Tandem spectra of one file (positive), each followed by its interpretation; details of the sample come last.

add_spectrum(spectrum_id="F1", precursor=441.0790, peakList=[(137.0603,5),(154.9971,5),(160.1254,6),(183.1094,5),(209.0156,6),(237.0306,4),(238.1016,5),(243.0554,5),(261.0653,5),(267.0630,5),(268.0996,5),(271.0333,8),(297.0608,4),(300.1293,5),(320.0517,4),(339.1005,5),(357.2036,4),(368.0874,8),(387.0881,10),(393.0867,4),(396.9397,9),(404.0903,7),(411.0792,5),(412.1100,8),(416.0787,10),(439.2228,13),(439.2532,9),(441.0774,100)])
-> The ion is C20H18NaO10+. This ion alone may not settle the call. RT = 199 s

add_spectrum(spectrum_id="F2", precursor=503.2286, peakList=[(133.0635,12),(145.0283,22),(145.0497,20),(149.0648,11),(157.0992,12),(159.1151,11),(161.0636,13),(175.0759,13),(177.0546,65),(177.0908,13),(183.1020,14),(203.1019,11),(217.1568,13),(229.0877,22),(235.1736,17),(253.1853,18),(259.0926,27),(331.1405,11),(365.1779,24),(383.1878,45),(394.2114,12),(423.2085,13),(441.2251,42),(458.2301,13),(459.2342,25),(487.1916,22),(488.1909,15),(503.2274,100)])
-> Tentative composition C27H35O9+. A better scan would help confirm this. RT = 205 s.
Peak formulas, by exact mass: 133.0635 C9H9O+; 145.0283 C9H5O2+; 145.0497 C6H9O4+; 175.0759 C11H11O2+; 177.0546 C10H9O3+; 177.0908 C11H13O2+; 183.1020 C10H15O3+; 217.1568 C15H21O+; 229.0877 C14H13O3+; 331.1405 C15H23O8+ loss of C12H12O; 383.1878 C23H27O5+ loss of C4H8O4; 441.2251 C26H33O6+ loss of CH2O3; 459.2342 C26H35O7+ loss of CO2; 503.2274 C27H35O9+ precursor
Ranked candidates for C27H34O9 [M+H]+: Isocyclocalamin, COC(=O)CC1OC(C)(C)C2C(O)C(=O)C3(C)C(CCC4(C)C(c5ccoc5)OC(=O)C5OC543)C12C 8%; Cyclocalamin, COC(=O)CC1OC(C)(C)C2C(=O)C(O)C3(C)C(CCC4(C)C(c5ccoc5)OC(=O)C5OC543)C12C 8%; COC(=O)CC1OC(C)(C)C2CC(=O)C3(C)C(C(O)CC4(C)C(c5ccoc5)OC(=O)C5OC543)C12C 3%; none of these 81%

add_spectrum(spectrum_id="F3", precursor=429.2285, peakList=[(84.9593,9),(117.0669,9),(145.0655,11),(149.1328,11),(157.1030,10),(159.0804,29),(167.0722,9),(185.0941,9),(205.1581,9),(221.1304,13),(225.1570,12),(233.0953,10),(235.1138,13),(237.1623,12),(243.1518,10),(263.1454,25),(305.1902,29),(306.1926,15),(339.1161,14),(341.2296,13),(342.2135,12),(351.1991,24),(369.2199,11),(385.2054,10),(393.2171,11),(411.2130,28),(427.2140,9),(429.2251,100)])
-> Tentative composition C25H33O6+. A better scan would help confirm this. RT = 188 s

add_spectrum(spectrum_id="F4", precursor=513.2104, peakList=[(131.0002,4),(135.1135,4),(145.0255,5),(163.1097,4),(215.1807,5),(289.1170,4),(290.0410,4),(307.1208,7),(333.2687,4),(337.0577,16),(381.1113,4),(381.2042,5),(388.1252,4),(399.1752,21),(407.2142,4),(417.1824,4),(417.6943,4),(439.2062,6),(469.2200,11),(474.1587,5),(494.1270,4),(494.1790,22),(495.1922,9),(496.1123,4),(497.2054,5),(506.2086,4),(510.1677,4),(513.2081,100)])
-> Tentative composition C26H34NaO9+. A better scan would help confirm this. RT = 188 s.
Peak formulas, by exact mass: 145.0255 C7H6NaO2+; 163.1097 C9H16NaO+; 215.1807 C16H23+; 337.0577 C15H13O9+ loss of C11H21Na; 399.1752 C21H28NaO6+ loss of C5H6O3; 439.2062 C24H32NaO6+ loss of C2H2O3; 469.2200 C25H34NaO7+ loss of CO2; 513.2081 C26H34NaO9+ precursor

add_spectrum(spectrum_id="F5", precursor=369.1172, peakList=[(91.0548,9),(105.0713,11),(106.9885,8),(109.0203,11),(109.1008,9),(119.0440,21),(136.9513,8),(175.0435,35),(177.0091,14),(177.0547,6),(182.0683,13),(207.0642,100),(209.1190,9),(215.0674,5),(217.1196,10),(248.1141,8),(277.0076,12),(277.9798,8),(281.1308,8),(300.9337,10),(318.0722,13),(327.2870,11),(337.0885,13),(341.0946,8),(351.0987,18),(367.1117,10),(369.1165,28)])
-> The ion is C17H21O9+. A better scan would help confirm this. RT = 204 s

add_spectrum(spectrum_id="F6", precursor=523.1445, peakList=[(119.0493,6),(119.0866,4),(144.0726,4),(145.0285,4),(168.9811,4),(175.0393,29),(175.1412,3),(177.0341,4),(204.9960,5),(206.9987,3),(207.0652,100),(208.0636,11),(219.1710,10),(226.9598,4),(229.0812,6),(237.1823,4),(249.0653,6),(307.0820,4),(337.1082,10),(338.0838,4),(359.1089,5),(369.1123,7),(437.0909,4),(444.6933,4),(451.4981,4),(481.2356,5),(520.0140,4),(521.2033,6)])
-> Tentative composition C24H27O13+. RT = 189 s.
Peak formulas, by exact mass: 119.0493 C8H7O+; 175.0393 C10H7O3+; 207.0652 C11H11O4+; 337.1082 C20H17O5+ loss of C4H10O8

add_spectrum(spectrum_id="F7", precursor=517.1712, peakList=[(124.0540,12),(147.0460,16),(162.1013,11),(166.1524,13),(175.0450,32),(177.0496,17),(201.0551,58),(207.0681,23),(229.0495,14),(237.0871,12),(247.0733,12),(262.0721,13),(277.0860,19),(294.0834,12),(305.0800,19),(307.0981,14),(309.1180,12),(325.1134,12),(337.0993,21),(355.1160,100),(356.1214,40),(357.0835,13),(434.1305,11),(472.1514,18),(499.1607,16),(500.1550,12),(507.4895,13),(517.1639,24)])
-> Tentative composition C26H29O11+. A better scan would help confirm this. RT = 171 s.
Peak formulas, by exact mass: 201.0551 C12H9O3+; 229.0495 C13H9O4+; 247.0733 C17H11O2+; 277.0860 C18H13O3+; 305.0800 C19H13O4+; 307.0981 C19H15O4+; 309.1180 C12H21O9+; 325.1134 C12H21O10+ loss of C14H8O; 355.1160 C20H19O6+ loss of C6H10O5; 357.0835 C15H17O10+ loss of C11H12O; 499.1607 C26H27O10+ loss of H2O

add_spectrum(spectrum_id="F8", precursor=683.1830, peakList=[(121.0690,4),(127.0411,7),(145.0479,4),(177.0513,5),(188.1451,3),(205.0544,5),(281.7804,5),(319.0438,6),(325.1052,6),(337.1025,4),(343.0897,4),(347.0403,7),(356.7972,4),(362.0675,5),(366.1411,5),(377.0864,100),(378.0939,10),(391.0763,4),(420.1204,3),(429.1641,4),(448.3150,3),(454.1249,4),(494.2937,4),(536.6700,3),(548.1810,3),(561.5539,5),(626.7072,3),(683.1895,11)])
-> Ion C30H35O18+, likely [M+H]+ of C30H34O18; structure open. RT = 184 s.
Peak formulas, by exact mass: 319.0438 C15H11O8+; 325.1052 C19H17O5+; 347.0403 C16H11O9+; 377.0864 C18H17O9+; 683.1895 C30H35O18+ precursor

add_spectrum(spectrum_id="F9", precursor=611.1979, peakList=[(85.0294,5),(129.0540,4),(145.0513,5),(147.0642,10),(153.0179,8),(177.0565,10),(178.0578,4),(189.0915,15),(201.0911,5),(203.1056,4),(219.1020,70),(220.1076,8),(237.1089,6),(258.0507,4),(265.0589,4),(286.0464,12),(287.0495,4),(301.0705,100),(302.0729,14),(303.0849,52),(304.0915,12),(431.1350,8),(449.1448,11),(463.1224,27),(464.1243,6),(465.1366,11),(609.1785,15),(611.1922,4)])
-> Likely Hesperidin, COc1ccc(C2CC(=O)c3c(O)cc(OC4OC(COC5OC(C)C(O)C(O)C5O)C(O)C(O)C4O)cc3O2)cc1O or a close isomer (C28H34O15, [M+H]+). Class: Flavonoids. RT = 177 s.
Peak formulas, by exact mass: 85.0294 C4H5O2+; 129.0540 C6H9O3+; 147.0642 C6H11O4+; 153.0179 C7H5O4+; 189.0915 C12H13O2+; 201.0911 C13H13O2+; 203.1056 C13H15O2+; 219.1020 C13H15O3+; 301.0705 C16H13O6+; 303.0849 C16H15O6+; 431.1350 C22H23O9+ loss of C6H12O6; 449.1448 C22H25O10+ loss of C6H10O5; 463.1224 C22H23O11+ loss of C6H12O4; 465.1366 C22H25O11+ loss of C6H10O4; 611.1922 C28H35O15+ precursor
Ranked candidates for C28H34O15 [M+H]+: Hesperidin, COc1ccc(C2CC(=O)c3c(O)cc(OC4OC(COC5OC(C)C(O)C(O)C5O)C(O)C(O)C4O)cc3O2)cc1O 33%; Neohesperidin, COc1ccc(C2CC(=O)c3c(O)cc(OC4OC(CO)C(O)C(O)C4OC4OC(C)C(O)C(O)C4O)cc3O2)cc1O 4%; Clematin, COc1cc(C2CC(=O)c3c(O)cc(OC4OC(COC5OC(C)C(O)C(O)C5O)C(O)C(O)C4O)cc3O2)ccc1O 4%; COc1ccc(C=CC(=O)c2c(O)cc(OC3OC(CO)C(O)C(O)C3OC3OC(C)C(O)C(O)C3O)cc2O)cc1O 4%; none of these 55%

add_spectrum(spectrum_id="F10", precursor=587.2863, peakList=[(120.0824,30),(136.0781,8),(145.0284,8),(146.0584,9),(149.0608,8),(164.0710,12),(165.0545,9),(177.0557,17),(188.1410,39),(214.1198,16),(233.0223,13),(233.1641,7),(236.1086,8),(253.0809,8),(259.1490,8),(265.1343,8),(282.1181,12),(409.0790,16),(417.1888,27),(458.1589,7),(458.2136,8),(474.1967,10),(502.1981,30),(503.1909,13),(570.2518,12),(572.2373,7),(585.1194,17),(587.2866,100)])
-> Ion C33H39N4O6+, likely [M+H]+ of C33H38N4O6; structure open. A better scan would help confirm this. RT = 184 s.
Peak formulas, by exact mass: 145.0284 C9H5O2+; 149.0608 C9H9O2+; 164.0710 C9H10NO2+; 165.0545 C9H9O3+; 177.0557 C10H9O3+; 214.1198 C9H16N3O3+; 233.1641 C14H21N2O+; 236.1086 C16H14NO+; 253.0809 C11H13N2O5+; 259.1490 C20H19+; 265.1343 C17H17N2O+; 458.1589 C27H24NO6+ loss of C6H15N3; 458.2136 C32H28NO2+ loss of CH11N3O4; 502.1981 C28H28N3O6+ loss of C5H11N; 503.1909 C27H27N4O6+ loss of C6H12; 587.2866 C33H39N4O6+ precursor

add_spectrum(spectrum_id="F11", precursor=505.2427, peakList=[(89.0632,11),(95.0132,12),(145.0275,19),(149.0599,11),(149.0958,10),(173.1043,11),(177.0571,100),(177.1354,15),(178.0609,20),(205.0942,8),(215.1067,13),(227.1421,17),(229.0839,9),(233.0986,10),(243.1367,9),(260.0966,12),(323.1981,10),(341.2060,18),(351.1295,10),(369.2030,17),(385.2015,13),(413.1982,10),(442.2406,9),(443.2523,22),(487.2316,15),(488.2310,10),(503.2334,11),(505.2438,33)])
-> Tentative composition C27H37O9+. A better scan would help confirm this. Much of the strong signal is not assigned to this ion. RT = 203 s

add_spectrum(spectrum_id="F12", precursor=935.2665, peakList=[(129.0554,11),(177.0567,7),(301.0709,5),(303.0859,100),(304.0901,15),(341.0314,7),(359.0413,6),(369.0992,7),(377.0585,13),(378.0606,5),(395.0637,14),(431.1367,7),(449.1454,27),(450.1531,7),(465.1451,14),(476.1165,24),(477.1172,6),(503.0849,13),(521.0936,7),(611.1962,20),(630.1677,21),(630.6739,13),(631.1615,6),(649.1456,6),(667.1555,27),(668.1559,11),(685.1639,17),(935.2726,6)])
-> Ion C39H51O26+, likely [M+H]+ of C39H50O26; structure open. RT = 172 s.
Peak formulas, by exact mass: 129.0554 C6H9O3+; 301.0709 C16H13O6+; 303.0859 C16H15O6+; 341.0314 C17H9O8+; 359.0413 C17H11O9+; 369.0992 C20H17O7+; 449.1454 C22H25O10+; 521.0936 C23H21O14+; 611.1962 C28H35O15+; 935.2726 C39H51O26+ precursor

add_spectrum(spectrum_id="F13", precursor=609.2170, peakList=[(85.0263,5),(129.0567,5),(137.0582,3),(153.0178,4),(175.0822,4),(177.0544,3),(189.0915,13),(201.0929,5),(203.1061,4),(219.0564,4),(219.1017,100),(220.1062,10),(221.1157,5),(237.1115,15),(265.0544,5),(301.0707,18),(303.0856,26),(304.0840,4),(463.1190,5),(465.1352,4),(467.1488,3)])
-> Ion C29H37O14+, likely [M+H]+ of C29H36O14; structure open. RT = 179 s.
Peak formulas, by exact mass: 189.0915 C12H13O2+; 201.0929 C13H13O2+; 203.1061 C13H15O2+; 219.1017 C13H15O3+; 221.1157 C13H17O3+; 237.1115 C13H17O4+; 265.0544 C9H13O9+; 301.0707 C16H13O6+; 303.0856 C16H15O6+; 465.1352 C22H25O11+ loss of C7H12O3

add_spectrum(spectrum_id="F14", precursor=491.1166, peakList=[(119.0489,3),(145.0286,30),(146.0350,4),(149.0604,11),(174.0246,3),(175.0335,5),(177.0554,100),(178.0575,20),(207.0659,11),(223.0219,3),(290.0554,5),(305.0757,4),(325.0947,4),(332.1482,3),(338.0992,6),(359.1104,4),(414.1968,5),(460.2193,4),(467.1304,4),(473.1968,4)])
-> Ion C23H23O12+, likely [M+H]+ of C23H22O12; structure open. Class: Cinnamic acids and derivatives. RT = 177 s.
Peak formulas, by exact mass: 145.0286 C9H5O2+; 149.0604 C9H9O2+; 177.0554 C10H9O3+; 207.0659 C11H11O4+

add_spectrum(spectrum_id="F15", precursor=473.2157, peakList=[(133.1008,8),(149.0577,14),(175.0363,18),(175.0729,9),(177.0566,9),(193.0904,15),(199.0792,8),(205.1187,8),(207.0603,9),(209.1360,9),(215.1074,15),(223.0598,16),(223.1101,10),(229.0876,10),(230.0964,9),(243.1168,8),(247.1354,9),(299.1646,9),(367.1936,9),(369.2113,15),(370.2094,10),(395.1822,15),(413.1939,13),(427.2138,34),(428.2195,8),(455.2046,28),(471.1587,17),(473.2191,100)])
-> Tentative composition C26H33O8+. A better scan would help confirm this. RT = 189 s

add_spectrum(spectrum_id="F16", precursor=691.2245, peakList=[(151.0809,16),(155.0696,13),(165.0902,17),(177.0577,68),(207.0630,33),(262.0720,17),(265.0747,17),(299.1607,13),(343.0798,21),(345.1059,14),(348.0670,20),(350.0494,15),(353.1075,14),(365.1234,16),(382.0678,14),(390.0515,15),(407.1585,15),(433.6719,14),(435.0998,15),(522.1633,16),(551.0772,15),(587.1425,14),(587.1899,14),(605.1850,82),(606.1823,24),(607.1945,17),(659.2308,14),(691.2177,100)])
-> Tentative composition C31H40NaO16+. A better scan would help confirm this. RT = 191 s.
Peak formulas, by exact mass: 155.0696 C8H11O3+; 165.0902 C10H13O2+; 207.0630 C9H12NaO4+; 299.1607 C17H24NaO3+; 345.1059 C11H21O12+; 407.1585 C17H27O11+; 587.1899 C24H36NaO15+ loss of C7H4O; 607.1945 C27H36NaO14+ loss of C4H4O2; 691.2177 C31H40NaO16+ precursor

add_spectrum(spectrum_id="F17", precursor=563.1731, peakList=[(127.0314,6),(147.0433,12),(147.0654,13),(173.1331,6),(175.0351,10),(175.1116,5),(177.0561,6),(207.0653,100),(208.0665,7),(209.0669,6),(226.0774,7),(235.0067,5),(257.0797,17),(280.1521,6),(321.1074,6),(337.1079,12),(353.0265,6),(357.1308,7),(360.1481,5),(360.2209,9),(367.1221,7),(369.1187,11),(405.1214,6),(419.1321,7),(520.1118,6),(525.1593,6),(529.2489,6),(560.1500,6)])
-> Tentative composition C27H31O13+. RT = 205 s.
Peak formulas, by exact mass: 147.0433 C9H7O2+; 147.0654 C6H11O4+; 173.1331 C13H17+; 175.1116 C12H15O+; 177.0561 C10H9O3+; 207.0653 C11H11O4+; 235.0067 C7H7O9+; 257.0797 C15H13O4+; 337.1079 C20H17O5+; 357.1308 C20H21O6+; 367.1221 C14H23O11+ loss of C13H8O2; 369.1187 C17H21O9+ loss of C10H10O4; 405.1214 C20H21O9+ loss of C7H10O4; 419.1321 C21H23O9+ loss of C6H8O4; 525.1593 C24H29O13+ loss of C3H2

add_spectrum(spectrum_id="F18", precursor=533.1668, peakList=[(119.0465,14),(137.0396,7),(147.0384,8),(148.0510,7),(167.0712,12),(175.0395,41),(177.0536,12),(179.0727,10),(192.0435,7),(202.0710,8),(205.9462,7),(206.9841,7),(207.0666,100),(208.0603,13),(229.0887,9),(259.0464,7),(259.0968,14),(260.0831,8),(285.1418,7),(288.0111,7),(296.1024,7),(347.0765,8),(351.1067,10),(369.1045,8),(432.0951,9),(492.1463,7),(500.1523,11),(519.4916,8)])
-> Tentative composition C26H29O12+. RT = 203 s.
Peak formulas, by exact mass: 167.0712 C9H11O3+; 175.0395 C10H7O3+; 177.0536 C10H9O3+; 207.0666 C11H11O4+; 259.0464 C10H11O8+; 259.0968 C15H15O4+; 347.0765 C17H15O8+ loss of C9H14O4; 351.1067 C17H19O8+ loss of C9H10O4; 369.1045 C13H21O12+ loss of C13H8

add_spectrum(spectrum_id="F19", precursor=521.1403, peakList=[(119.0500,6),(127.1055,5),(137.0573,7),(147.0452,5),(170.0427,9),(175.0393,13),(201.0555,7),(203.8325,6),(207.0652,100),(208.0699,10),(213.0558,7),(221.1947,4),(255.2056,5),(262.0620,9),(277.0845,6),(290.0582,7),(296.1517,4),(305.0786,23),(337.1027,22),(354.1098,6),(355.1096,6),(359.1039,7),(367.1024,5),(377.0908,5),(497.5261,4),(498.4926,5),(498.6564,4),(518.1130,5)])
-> Formula candidates: C26H26NaO10+ 0.13; C23H25N2O12+ 0.10. RT = 180 s

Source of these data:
Source: Citrus sinensis
Mass spectrometer: maXis 4G
Preparation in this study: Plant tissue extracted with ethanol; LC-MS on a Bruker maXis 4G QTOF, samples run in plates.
Hlb disease rating: 3
Strain: Hamlin
Genotype: rootstock: Swingle
Material: Budwood
Health: Sick
Data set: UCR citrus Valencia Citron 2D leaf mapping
